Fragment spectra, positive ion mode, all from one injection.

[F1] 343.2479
- 67.0546   21 [C5H7+]
- 81.0701   35 [C6H9+]
- 93.0700   22 [C7H9+]
- 95.0857   40 [C7H11+]
- 107.0858   24 [C8H11+]
- 109.1015   25 [C8H13+]
- 121.1016   32 [C9H13+]
- 133.1017   23 [C10H13+]
- 135.1174   18 [C10H15+]
- 139.1123   14 [C9H15O+]
- 147.1172   15 [C11H15+]
- 149.0964   13 [C10H13O+]
- 153.0913   19 [C9H13O2+]
- 167.1069   16 [C10H15O2+]
- 240.2324   27
- 247.2059   13 [C17H27O+ (C2H8O4 lost)]
- 265.2164   13 [C17H29O2+ (C2H6O3 lost)]
- 275.2009   70 [C18H27O2+ (CH8O3 lost)]
- 276.2043   16
- 293.2114   100 [C18H29O3+ (CH6O2 lost)]
- 294.2149   23
- 325.2377   18 [C19H33O4+ (H2O lost)]
Call: C19H35O5+; most likely C19H34O5 as [M+H]+. No structure assigned. Confidence 0.90. Retention 255 s.
Ranked candidates for C19H34O5 [M+H]+: 9% 13-Hydroxy-9-methoxy-10-oxo-11-octadecenoic acid, CCCCCC(O)C=CC(=O)C(CCCCCCCC(=O)O)OC | 91% something else

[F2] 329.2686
- 67.0546   72 [C5H7+]
- 69.0702   24 [C5H9+]
- 81.0701   99 [C6H9+]
- 85.1014   36 [C6H13+]
- 93.0701   24 [C7H9+]
- 95.0857   100 [C7H11+]
- 98.9844   30
- 107.0858   22 [C8H11+]
- 109.1015   41 [C8H13+]
- 113.0964   43 [C7H13O+]
- 121.1017   32 [C9H13+]
- 123.1172   26 [C9H15+]
- 133.1017   33 [C10H13+]
- 135.1174   27 [C10H15+]
- 137.1331   24 [C10H17+]
- 147.1174   21 [C11H15+]
- 149.1328   32 [C11H17+]
- 159.1170   20 [C12H15+]
- 261.2217   23 [C18H29O+ (CH8O3 lost)]
- 264.8732   19
- 279.2322   63 [C18H31O2+ (CH6O2 lost)]
- 293.2478   23 [C19H33O2+ (2 H2O lost)]
Call: Tentatively the lipid FA 18:1;O2 methyl ester (C19H36O4, [M+H]+). Confidence 0.57. Retention 274 s.

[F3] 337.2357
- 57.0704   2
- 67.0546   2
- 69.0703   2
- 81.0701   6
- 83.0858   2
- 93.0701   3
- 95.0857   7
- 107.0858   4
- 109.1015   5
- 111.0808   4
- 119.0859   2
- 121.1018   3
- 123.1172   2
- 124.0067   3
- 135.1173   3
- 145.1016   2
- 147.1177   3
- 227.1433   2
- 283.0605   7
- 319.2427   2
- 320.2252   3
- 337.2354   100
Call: By mass alone: 135.1173 C10H15+, 123.1172 C9H15+, 121.1018 C9H13+, 119.0859 C9H11+, 111.0808 C7H11O+, 109.1015 C8H13+, 107.0858 C8H11+, 95.0857 C7H11+, 93.0701 C7H9+, 83.0858 C6H11+, 81.0701 C6H9+, 69.0703 C5H9+, 67.0546 C5H7+, 57.0704 C4H9+. No formula scored well. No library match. Retention 283 s.

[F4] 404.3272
- 95.0605   10 [C5H7N2+]
- 95.0857   4
- 133.1016   4
- 145.1016   10 [C11H13+]
- 147.1172   26 [C11H15+]
- 161.1327   4 [C12H17+]
- 165.1276   4
- 199.1490   4
- 211.1487   4 [C16H19+]
- 213.1645   5 [C16H21+]
- 307.2423   7 [C23H31+ (CH11N3O2 lost)]
- 325.2529   64 [C23H33O+ (CH9N3O lost)]
- 331.3109   22 [C22H39N2+ (C2H3NO2 lost)]
- 332.3143   5
- 335.2373   8
- 353.2478   19
- 358.3220   33 [C23H40N3+ (CH2O2 lost)]
- 359.3254   9
- 360.3378   4 [C23H42N3+ (CO2 lost)]
- 371.2584   100
- 389.2691   19
- 404.3276   62 [C24H42N3O2+ (precursor)]
Call: C24H42N3O2+; most likely C24H41N3O2 as [M+H]+. No structure assigned. Class: Carboxylic acids and derivatives. This scan alone may not settle the call. Confidence 0.87. Retention 285 s.
Ranked candidates for C24H41N3O2 [M+H]+: 16% CCCCCCCCC=CCCCCCCCC1NC(C(=O)O)Cc2[nH]cnc21 (in silico) | 84% something else

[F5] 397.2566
- 81.0701   10 [C6H9+]
- 95.0857   9 [C7H11+]
- 107.0858   7 [C8H11+]
- 109.1015   6 [C8H13+]
- 121.1015   7 [C9H13+]
- 133.1017   5 [C10H13+]
- 135.1173   9 [C10H15+]
- 147.1173   7 [C11H15+]
- 149.1328   8 [C11H17+]
- 161.1327   7 [C12H17+]
- 175.1486   8 [C13H19+]
- 189.1644   8 [C14H21+]
- 195.1388   8 [C12H19O2+]
- 215.1796   8 [C16H23+]
- 229.1953   7 [C17H25+]
- 243.2108   6 [C18H27+]
- 321.2579   9
- 339.2686   18
- 357.2792   54
- 358.2828   6
- 379.3140   6
- 397.2565   100 [C20H38NaO6+ (precursor)]
Call: C20H38NaO6+; most likely C20H38O6 as [M+Na]+. No structure assigned. This ion alone may not settle the call. Confidence 0.91. Retention 295 s.

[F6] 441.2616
- 57.0340   5 [C3H5O+]
- 57.0704   5 [C4H9+]
- 69.0702   8 [C5H9+]
- 71.0859   4 [C5H11+]
- 81.0701   6 [C6H9+]
- 83.0857   7 [C6H11+]
- 85.0286   5 [C4H5O2+]
- 95.0856   9 [C7H11+]
- 97.1013   8 [C7H13+]
- 98.9843   44 [H4O4P+]
- 107.0858   4
- 109.1015   6 [C8H13+]
- 111.1171   4
- 121.1016   4 [C9H13+]
- 135.1173   3
- 149.1328   3
- 155.0107   100 [C3H8O5P+]
- 156.0140   3
- 173.0214   13 [C3H10O6P+]
- 187.1487   3
- 189.1644   3
- 229.0474   12 [C6H14O7P+]
Call: Tentatively the lipid LPG O-14:1 (C20H41O8P, [M+H]+). Confidence 0.62. Retention 299 s.

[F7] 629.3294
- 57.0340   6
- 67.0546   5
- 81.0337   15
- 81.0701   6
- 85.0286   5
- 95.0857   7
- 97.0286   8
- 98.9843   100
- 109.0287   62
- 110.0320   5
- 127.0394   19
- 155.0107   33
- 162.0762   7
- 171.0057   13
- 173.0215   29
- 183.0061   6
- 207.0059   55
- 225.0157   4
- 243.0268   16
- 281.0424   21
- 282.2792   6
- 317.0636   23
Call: By mass alone: 127.0394 C6H7O3+, 109.0287 C6H5O2+, 97.0286 C5H5O2+, 95.0857 C7H11+, 85.0286 C4H5O2+, 81.0701 C6H9+, 81.0337 C5H5O+, 57.0340 C3H5O+. No formula scored well. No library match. Retention 302 s.

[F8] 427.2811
- 81.0701   22 [C6H9+]
- 85.0286   15 [C4H5O2+]
- 95.0856   37 [C7H11+]
- 105.0701   18 [C8H9+]
- 107.0857   22 [C8H11+]
- 109.1015   28 [C8H13+]
- 111.0807   22 [C7H11O+]
- 115.0369   24 [C3H8NaO3+]
- 119.0859   27 [C9H11+]
- 121.1015   25 [C9H13+]
- 133.1017   20 [C10H13+]
- 135.1173   15 [C10H15+]
- 147.1172   18 [C11H15+]
- 149.1328   14 [C11H17+]
- 159.1170   16 [C12H15+]
- 161.1325   20 [C12H17+]
- 175.1486   22 [C13H19+]
- 177.1642   17 [C13H21+]
- 189.1644   22 [C14H21+]
- 201.1644   20 [C15H21+]
- 205.1593   29 [C14H21O+]
- 427.2819   100 [C25H40NaO4+ (precursor)]
Call: [M+Na]+ of C25H40O4; probably methyl (3alpha)-3-hydroxy-12-oxocholan-24-oate, COC(=O)CCC(C)C1CCC2C3CCC4CC(O)CCC4(C)C3CC(=O)C12C or a near isomer. Class: Steroids and steroid derivatives. This ion alone may not settle the call. Confidence 0.90. Retention 314 s.

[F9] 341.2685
- 67.0546   31 [C5H7+]
- 69.0702   18 [C5H9+]
- 79.0544   20 [C6H7+]
- 81.0701   44 [C6H9+]
- 83.0857   21 [C6H11+]
- 93.0700   40 [C7H9+]
- 95.0856   39 [C7H11+]
- 107.0857   35 [C8H11+]
- 109.1015   24 [C8H13+]
- 121.1015   81 [C9H13+]
- 133.1016   22 [C10H13+]
- 135.1173   60 [C10H15+]
- 137.0603   36 [C8H9O2+]
- 147.1172   20 [C11H15+]
- 149.1328   21 [C11H17+]
- 151.1120   16 [C10H15O+]
- 264.2687   29
- 277.1803   29
- 277.2164   100 [C18H29O2+ (C2H8O2 lost)]
- 278.2197   22
- 293.2112   28 [C18H29O3+ (C2H8O lost)]
- 309.2426   18 [C19H33O3+ (CH4O lost)]
Call: C20H37O4+; most likely C20H36O4 as [M+H]+. No structure assigned. Class: Fatty Acyls. Confidence 0.84. Retention 320 s.
Ranked candidates for C20H36O4 [M+H]+: 43% dimethyl (E)-octadec-9-enedioate, COC(=O)CCCCCCCC=CCCCCCCCC(=O)OC | 57% something else

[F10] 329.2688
- 57.0704   34 [C4H9+]
- 67.0546   48 [C5H7+]
- 69.0702   48 [C5H9+]
- 81.0701   100 [C6H9+]
- 83.0857   39 [C6H11+]
- 93.0700   36 [C7H9+]
- 95.0856   99 [C7H11+]
- 97.1013   38 [C7H13+]
- 107.0858   31 [C8H11+]
- 109.1015   57 [C8H13+]
- 121.1016   74 [C9H13+]
- 123.1172   31 [C9H15+]
- 133.1017   29 [C10H13+]
- 135.1174   31 [C10H15+]
- 137.1331   33 [C10H17+]
- 139.1123   54 [C9H15O+]
- 147.1173   27 [C11H15+]
- 201.1493   76 [C11H21O3+]
- 217.0498   74
- 245.2266   30 [C18H29+ (CH8O4 lost)]
- 261.2214   27 [C18H29O+ (CH8O3 lost)]
- 279.2322   72 [C18H31O2+ (CH6O2 lost)]
Call: C19H37O4+; most likely C19H36O4 as [M+H]+. No structure assigned. Confidence 0.85. Retention 322 s.

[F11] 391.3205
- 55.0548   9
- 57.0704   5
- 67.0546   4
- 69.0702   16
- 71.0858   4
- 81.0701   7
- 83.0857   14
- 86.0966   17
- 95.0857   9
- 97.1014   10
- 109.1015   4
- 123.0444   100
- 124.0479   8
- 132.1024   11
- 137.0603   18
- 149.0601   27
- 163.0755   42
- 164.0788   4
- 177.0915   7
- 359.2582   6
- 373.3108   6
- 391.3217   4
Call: By mass alone: 132.1024 C6H14NO2+, 123.0444 C7H7O2+, 97.1014 C7H13+, 95.0857 C7H11+, 86.0966 C5H12N+, 83.0857 C6H11+, 81.0701 C6H9+, 69.0702 C5H9+, 55.0548 C4H7+. No formula scored well. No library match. Retention 331 s.

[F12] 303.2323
- 57.0704   39 [C4H9+]
- 62.0606   44
- 67.0546   37 [C5H7+]
- 69.0702   36 [C5H9+]
- 80.0497   95
- 81.0701   67 [C6H9+]
- 85.1014   39 [C6H13+]
- 91.0544   75 [C7H7+]
- 93.0700   35 [C7H9+]
- 95.0856   70 [C7H11+]
- 107.0858   35 [C8H11+]
- 109.1015   57 [C8H13+]
- 113.0963   39 [C7H13O+]
- 119.0860   39 [C9H11+]
- 121.1016   56 [C9H13+]
- 133.1018   42 [C10H13+]
- 135.1173   48 [C10H15+]
- 147.1173   38 [C11H15+]
- 161.1328   38 [C12H17+]
- 180.1022   88
- 271.2270   83
- 303.2322   100 [C20H31O2+ (precursor)]
Call: Composition C20H31O2+; not identified further. Confidence 1.00. Retention 332 s.

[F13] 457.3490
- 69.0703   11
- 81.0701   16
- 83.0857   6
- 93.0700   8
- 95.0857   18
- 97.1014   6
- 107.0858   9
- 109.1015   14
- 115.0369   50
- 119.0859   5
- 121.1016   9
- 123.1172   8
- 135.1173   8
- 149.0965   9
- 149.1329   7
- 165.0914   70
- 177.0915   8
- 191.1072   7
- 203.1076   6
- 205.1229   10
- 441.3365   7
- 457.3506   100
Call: By mass alone: 149.1329 C11H17+, 149.0965 C10H13O+, 135.1173 C10H15+, 123.1172 C9H15+, 121.1016 C9H13+, 119.0859 C9H11+, 109.1015 C8H13+, 107.0858 C8H11+, 97.1014 C7H13+, 95.0857 C7H11+, 93.0700 C7H9+, 83.0857 C6H11+, 81.0701 C6H9+, 69.0703 C5H9+. No formula scored well. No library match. Retention 338 s.

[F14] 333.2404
- 57.0704   14 [C4H9+]
- 58.0656   28
- 67.0546   6 [C5H7+]
- 69.0703   10 [C5H9+]
- 71.0859   8 [C5H11+]
- 81.0701   10 [C6H9+]
- 83.0857   5 [C6H11+]
- 85.1013   7 [C6H13+]
- 89.0599   18
- 91.0544   70 [C7H7+]
- 92.0577   9
- 93.0699   6 [C7H9+]
- 95.0857   12 [C7H11+]
- 107.0857   6 [C8H11+]
- 109.1014   6 [C8H13+]
- 119.0861   11 [C9H11+]
- 121.1015   6 [C9H13+]
- 240.2688   35
- 241.2722   7
- 315.1952   6
- 316.2270   6
- 333.2404   100 [C19H34NaO3+ (precursor)]
Call: Best ion formula, uncertain: C19H34NaO3+. Confidence 0.74. Retention 338 s.

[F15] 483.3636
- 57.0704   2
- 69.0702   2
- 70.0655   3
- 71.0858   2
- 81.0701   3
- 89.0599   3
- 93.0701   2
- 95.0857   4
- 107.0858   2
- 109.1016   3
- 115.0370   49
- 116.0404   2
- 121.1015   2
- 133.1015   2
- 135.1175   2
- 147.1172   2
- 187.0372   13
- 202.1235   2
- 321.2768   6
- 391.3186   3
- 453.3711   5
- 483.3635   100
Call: By mass alone: 109.1016 C8H13+, 95.0857 C7H11+, 89.0599 C4H9O2+, 81.0701 C6H9+, 70.0655 C4H8N+. No formula scored well. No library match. Retention 339 s.

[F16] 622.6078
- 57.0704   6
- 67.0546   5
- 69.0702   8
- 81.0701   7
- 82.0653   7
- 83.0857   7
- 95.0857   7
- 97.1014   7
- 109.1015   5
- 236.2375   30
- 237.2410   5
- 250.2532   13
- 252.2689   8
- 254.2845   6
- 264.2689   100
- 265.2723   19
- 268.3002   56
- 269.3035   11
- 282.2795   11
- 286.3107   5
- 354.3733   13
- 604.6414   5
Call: By mass alone: 97.1014 C7H13+, 95.0857 C7H11+, 83.0857 C6H11+, 82.0653 C5H8N+, 81.0701 C6H9+, 69.0702 C5H9+, 67.0546 C5H7+, 57.0704 C4H9+. No formula scored well. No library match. Retention 356 s.

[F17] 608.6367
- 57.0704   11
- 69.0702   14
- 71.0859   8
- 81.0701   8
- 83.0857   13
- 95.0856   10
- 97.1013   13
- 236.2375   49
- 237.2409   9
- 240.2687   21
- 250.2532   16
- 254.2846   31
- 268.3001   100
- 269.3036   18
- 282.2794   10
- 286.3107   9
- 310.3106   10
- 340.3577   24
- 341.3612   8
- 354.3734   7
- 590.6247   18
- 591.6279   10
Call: Ranked ion formulas (unconfirmed): C40H82NO2+ (score 0.81, explains 84%). The first would be C40H81NO2 as [M+H]+. Under C40H82NO2+: assigned ions: 590.6247 C40H80NO+, 354.3734 C23H48NO+, 340.3577 C22H46NO+, 310.3106 C20H40NO+, 286.3107 C18H40NO+, 282.2794 C18H36NO+, 268.3001 C18H38N+, 254.2846 C17H36N+, 250.2532 C17H32N+, 240.2687 C16H34N+, 236.2375 C16H30N+, 97.1013 C7H13+, 95.0856 C7H11+, 83.0857 C6H11+, 81.0701 C6H9+, 71.0859 C5H11+, 69.0702 C5H9+, 57.0704 C4H9+. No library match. Retention 360 s.

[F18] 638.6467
- 57.0704   26 [C4H9+]
- 60.0449   80 [C2H6NO+]
- 67.0546   28 [C5H7+]
- 69.0702   23 [C5H9+]
- 70.0655   27 [C4H8N+]
- 71.0858   24 [C5H11+]
- 81.0701   47 [C6H9+]
- 83.0857   25 [C6H11+]
- 89.0599   21
- 95.0856   53 [C7H11+]
- 97.1013   25 [C7H13+]
- 109.1014   24 [C8H13+]
- 252.2692   22 [C17H34N+]
- 264.2688   39 [C18H34N+]
- 265.2722   21
- 266.2847   57 [C18H36N+]
- 270.2793   20 [C17H36NO+]
- 284.2950   100 [C18H38NO+]
- 310.3109   47 [C20H40NO+]
- 354.3733   50 [C23H48NO+]
- 620.6346   77 [C41H82NO2+ (H2O lost)]
- 621.6381   43
Call: Tentatively the lipid Cer 41:0;O2 (C41H83NO3, [M+H]+). Confidence 0.61. Retention 370 s.

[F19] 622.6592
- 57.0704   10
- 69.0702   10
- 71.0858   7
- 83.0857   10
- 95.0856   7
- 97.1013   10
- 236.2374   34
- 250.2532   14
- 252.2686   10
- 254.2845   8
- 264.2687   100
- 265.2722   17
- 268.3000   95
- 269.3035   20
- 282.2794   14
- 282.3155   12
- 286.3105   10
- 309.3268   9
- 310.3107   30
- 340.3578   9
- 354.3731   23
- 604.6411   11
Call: By mass alone: 97.1013 C7H13+, 95.0856 C7H11+, 83.0857 C6H11+, 71.0858 C5H11+, 69.0702 C5H9+, 57.0704 C4H9+. No formula scored well. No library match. Retention 376 s.

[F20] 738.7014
- 56.0500   3
- 57.0704   4
- 59.0496   4
- 60.0448   7 [C2H6NO+]
- 67.0545   4
- 69.0702   4
- 71.0859   3
- 81.0701   5 [C6H9+]
- 82.0653   6 [C5H8N+]
- 83.0856   3
- 95.0855   5 [C7H11+]
- 97.1013   4
- 109.1016   4 [C8H13+]
- 184.0739   4
- 264.2685   3
- 280.3000   12 [C19H38N+]
- 281.3030   3
- 292.3000   100 [C20H38N+]
- 293.3035   22
- 308.2950   3
- 310.3106   22 [C20H40NO+]
- 311.3141   5
Call: Tentatively the lipid Cer 46:1;O4 (C46H91NO5, [M+H]+). Confidence 0.60. Retention 377 s.

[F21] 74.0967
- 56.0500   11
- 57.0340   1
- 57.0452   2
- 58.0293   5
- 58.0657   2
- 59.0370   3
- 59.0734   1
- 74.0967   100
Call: C4H12N+; most likely C4H11N as [M+H]+. No structure assigned. Retention 387 s.

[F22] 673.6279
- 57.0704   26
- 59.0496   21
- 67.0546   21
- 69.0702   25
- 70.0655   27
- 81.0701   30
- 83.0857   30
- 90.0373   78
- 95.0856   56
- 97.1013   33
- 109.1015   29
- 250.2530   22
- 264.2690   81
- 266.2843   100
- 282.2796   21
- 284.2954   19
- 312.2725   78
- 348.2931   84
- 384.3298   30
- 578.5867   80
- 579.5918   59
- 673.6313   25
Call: By mass alone: 109.1015 C8H13+, 97.1013 C7H13+, 95.0856 C7H11+, 83.0857 C6H11+, 81.0701 C6H9+, 70.0655 C4H8N+, 69.0702 C5H9+, 67.0546 C5H7+, 59.0496 C3H7O+, 57.0704 C4H9+. Often a marker: 70.0655 (proline immonium); isomers are possible. No formula scored well. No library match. Retention 407 s.

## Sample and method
Sample origin: Mus musculus
MS platform: Q-Exactive
Material: feces
Genotype: Apoe knockout
Study: ApoEKO IHC mousegut
Repository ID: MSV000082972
